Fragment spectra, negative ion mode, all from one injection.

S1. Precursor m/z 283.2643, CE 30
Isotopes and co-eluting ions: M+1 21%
m/z 59.0138 i 0.5 ann C2H3O2-
m/z 83.0502 i 0.5 ann C5H7O-
m/z 201.0262 i 0.6
m/z 283.2643 i 100.0 ann C18H35O2- (precursor)
Assignment: Ion formula C18H35O2-; adduct and structure open. A better scan would help confirm this. (p = 0.94). RT 16.3 min.

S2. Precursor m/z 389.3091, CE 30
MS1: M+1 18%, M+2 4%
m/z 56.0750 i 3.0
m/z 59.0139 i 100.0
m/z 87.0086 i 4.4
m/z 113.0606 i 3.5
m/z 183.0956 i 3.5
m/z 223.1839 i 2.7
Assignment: Tentative formulas, best first: C22H45O3S- 0.66. If right, neutral C22H46O3S, [M-H]-. If C22H45O3S-: peaks explained: 87.0086 C3H3O3-, 59.0139 C2H3O2-. RT 16.3 min.

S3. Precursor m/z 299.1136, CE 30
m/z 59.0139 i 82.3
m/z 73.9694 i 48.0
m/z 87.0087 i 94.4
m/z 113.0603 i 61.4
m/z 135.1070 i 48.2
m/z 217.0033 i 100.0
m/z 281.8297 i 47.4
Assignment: Best ion formula, uncertain: C14H19O7-. The spectrum may be mixed. RT 16.4 min.

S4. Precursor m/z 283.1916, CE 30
m/z 83.0499 i 66.8 ann C5H7O-
m/z 99.0451 i 55.6 ann C5H7O2-
m/z 201.0258 i 100.0
Assignment: Ion formula C16H27O4-; adduct and structure open. A better scan would help confirm this. (p = 0.92) The spectrum may be mixed. RT 16.3 min.

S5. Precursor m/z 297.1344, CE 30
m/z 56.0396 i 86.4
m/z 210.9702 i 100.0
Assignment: Best ion formula, uncertain: C15H21O6-. A better scan would help confirm this. The spectrum may be mixed. RT 16.4 min.

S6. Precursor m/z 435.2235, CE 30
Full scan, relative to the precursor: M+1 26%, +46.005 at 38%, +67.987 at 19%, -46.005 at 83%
m/z 57.0345 i 95.1 ann C3H5O-
m/z 59.0138 i 100.0 ann C2H3O2-
m/z 113.0613 i 84.1 ann C6H9O2-
m/z 159.0425 i 56.4
m/z 235.1400 i 67.3
m/z 417.6818 i 70.2
Assignment: Best ion formula, uncertain: C20H35O10-. A better scan would help confirm this. (p = 0.89). RT 16.3 min.

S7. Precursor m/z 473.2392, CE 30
m/z 59.0140 i 100.0 ann C2H3O2-
m/z 71.9672 i 26.5
m/z 87.0088 i 32.9 ann C3H3O3-
m/z 109.8600 i 24.8
m/z 195.0389 i 23.8
Assignment: Best ion formula, uncertain: C23H37O10-. Another ion of the same compound would help confirm this. (p = 0.67) The spectrum may be mixed. RT 16.3 min.

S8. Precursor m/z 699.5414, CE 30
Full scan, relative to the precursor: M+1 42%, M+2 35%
m/z 158.9759 i 2.7
m/z 163.0608 i 1.8
m/z 220.0160 i 1.6
m/z 255.1988 i 4.1
m/z 255.2330 i 100.0 ann C16H31O2-
m/z 256.2379 i 6.8
Assignment: Best ion formula, uncertain: C40H75O9-. A better scan would help confirm this. (p = 0.71). RT 16.3 min.

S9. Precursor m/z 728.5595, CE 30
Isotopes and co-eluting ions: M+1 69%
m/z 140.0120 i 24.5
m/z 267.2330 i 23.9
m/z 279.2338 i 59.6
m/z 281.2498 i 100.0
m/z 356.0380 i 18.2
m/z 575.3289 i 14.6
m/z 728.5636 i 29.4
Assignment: Ion formula C41H79NO7P-; adduct and structure open. RT 16.4 min.

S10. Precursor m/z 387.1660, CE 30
m/z 59.0137 i 100.0 ann C2H3O2-
m/z 87.0092 i 16.5 ann C3H3O3-
m/z 143.0709 i 20.5 ann C7H11O3-
m/z 266.3157 i 14.7
Assignment: Best ion formula, uncertain: C18H27O9-. (p = 0.72) The spectrum may be mixed. RT 16.3 min.

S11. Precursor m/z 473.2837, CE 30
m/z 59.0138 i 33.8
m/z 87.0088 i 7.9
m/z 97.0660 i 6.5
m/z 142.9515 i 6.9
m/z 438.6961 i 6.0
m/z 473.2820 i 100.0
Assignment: Tentative formulas, best first: C27H41N2O3S- 0.49. The spectrum may be mixed. RT 16.3 min.

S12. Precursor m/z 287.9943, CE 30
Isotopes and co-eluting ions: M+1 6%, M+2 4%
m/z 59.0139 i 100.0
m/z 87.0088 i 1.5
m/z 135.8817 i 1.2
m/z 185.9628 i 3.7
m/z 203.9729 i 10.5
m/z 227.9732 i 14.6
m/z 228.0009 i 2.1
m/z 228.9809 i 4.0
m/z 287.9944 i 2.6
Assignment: Tentative formulas, best first: C8H8N3O5P2- 0.61; C6H11NO8PS- 0.36. If right, neutral C8H9N3O5P2, [M-H]-. If C8H8N3O5P2-: main product ions: 227.9732 C6H4N3O3P2-, 203.9729 C4H4N3O3P2-, 59.0139 C2H3O2-. Mass differences fit C2H4O2 to 227.9732. RT 16.3 min.

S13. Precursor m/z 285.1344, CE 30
m/z 59.0139 i 100.0 ann C2H3O2-
m/z 76.8965 i 21.2
m/z 87.0094 i 26.3 ann C3H3O3-
m/z 285.1335 i 32.5 ann C14H21O6- (precursor)
Assignment: Best ion formula, uncertain: C14H21O6-. (p = 0.64) The spectrum may be mixed. RT 16.4 min.

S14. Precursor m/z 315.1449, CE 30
m/z 59.0139 i 100.0 ann C2H3O2-
m/z 60.9079 i 11.3
m/z 87.0088 i 14.9 ann C3H3O3-
m/z 127.0415 i 12.3
m/z 148.8091 i 10.9
m/z 255.1978 i 16.6
m/z 315.1454 i 30.7 ann C15H23O7- (precursor)
Assignment: Ion formula C15H23O7-; adduct and structure open. A better scan would help confirm this. (p = 0.93) The spectrum may be mixed. RT 16.4 min.

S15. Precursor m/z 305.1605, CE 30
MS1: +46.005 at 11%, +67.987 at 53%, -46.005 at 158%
m/z 57.0346 i 35.8 ann C3H5O-
m/z 59.0138 i 100.0 ann C2H3O2-
m/z 61.9890 i 22.0
m/z 62.9804 i 20.1
m/z 64.0191 i 20.5
m/z 95.0513 i 21.6
m/z 113.0601 i 31.4 ann C6H9O2-
m/z 281.7125 i 28.9
Assignment: Best ion formula, uncertain: C14H25O7-. A better scan would help confirm this. (p = 0.88). RT 16.3 min.

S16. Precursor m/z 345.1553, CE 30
m/z 59.0138 i 100.0 ann C2H3O2-
m/z 72.0995 i 13.4
m/z 87.0091 i 26.1 ann C3H3O3-
m/z 113.0611 i 22.2 ann C6H9O2-
m/z 213.1127 i 12.3 ann C11H17O4-
m/z 345.1567 i 21.2 ann C16H25O8- (precursor)
Assignment: Best ion formula, uncertain: C16H25O8-. (p = 0.89) The spectrum may be mixed. RT 16.3 min.

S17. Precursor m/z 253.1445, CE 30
m/z 129.1331 i 15.9
m/z 171.1028 i 20.2 ann C9H15O3- (loss of C5H6O)
m/z 171.8007 i 17.9
m/z 209.1547 i 100.0 ann C13H21O2- (loss of CO2)
m/z 230.2026 i 17.6
Assignment: Likely formula C14H22O4 ([M-H]-, ion C14H21O4-). (p = 0.79) The spectrum may be mixed. RT 16.3 min.
Structure candidates for C14H22O4 [M-H]-, most likely first: 0.26 C=C1C(=O)OC(CCCCCCCC)C1C(=O)O | 0.05 4-methyl-2-octyl-5-oxo-2H-furan-3-carboxylic acid, CCCCCCCCC1OC(=O)C(C)=C1C(=O)O | 0.69 other

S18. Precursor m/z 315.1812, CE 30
m/z 59.0139 i 100.0 ann C2H3O2-
m/z 87.0090 i 22.4 ann C3H3O3-
m/z 129.0554 i 13.0 ann C6H9O3-
m/z 198.9027 i 13.5
m/z 255.2343 i 17.3
m/z 315.1819 i 28.2 ann C16H27O6- (precursor)
Assignment: Best ion formula, uncertain: C16H27O6-. (p = 0.66) The spectrum may be mixed. RT 16.3 min.

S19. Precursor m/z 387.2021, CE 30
m/z 52.9130 i 17.6
m/z 59.0139 i 100.0 ann C2H3O2-
m/z 117.0945 i 14.3
m/z 141.0174 i 32.4
m/z 143.0716 i 36.4 ann C7H11O3-
m/z 387.2052 i 34.2 ann C19H31O8- (precursor)
Assignment: Best ion formula, uncertain: C19H31O8-. (p = 0.78) The spectrum may be mixed. RT 16.3 min.

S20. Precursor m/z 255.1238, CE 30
m/z 87.0088 i 76.8 ann C3H3O3-
m/z 99.0444 i 65.6 ann C5H7O2-
m/z 154.1563 i 82.7
m/z 255.1236 i 100.0 ann C13H19O5- (precursor)
Assignment: Best ion formula, uncertain: C13H19O5-. A better scan would help confirm this. (p = 0.87) The spectrum may be mixed. RT 16.3 min.

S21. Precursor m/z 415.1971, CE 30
m/z 54.9596 i 15.2
m/z 59.0138 i 100.0 ann C2H3O2-
m/z 76.0671 i 15.5
m/z 87.0089 i 24.9 ann C3H3O3-
m/z 143.0715 i 26.7 ann C7H11O3-
Assignment: Best ion formula, uncertain: C20H31O9-. (p = 0.71) The spectrum may be mixed. RT 16.4 min.

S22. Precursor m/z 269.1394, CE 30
m/z 60.0588 i 99.2
m/z 64.9523 i 89.4
m/z 72.9928 i 98.2 ann C2HO3-
m/z 147.9104 i 100.0
Assignment: Best ion formula, uncertain: C14H21O5-. (p = 0.56) The spectrum may be mixed. RT 16.3 min.

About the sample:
Sample origin: Caenorhabditis elegans
Acquired on: Thermo Orbitrap ID-X Tribrid
Preparation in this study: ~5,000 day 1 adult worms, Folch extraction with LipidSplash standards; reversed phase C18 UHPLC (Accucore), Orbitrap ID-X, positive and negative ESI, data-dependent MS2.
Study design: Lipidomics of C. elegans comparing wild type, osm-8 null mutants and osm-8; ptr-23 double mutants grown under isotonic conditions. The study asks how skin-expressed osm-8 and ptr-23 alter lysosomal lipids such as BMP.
Sample metadata: time: day 1 adult; material: whole worms (day 1 adults); method: negative mode lipidomics, C18; genotype: osm-8(dr170) mutant; medium: NGM plates with OP50, 51 mM NaCl
Study: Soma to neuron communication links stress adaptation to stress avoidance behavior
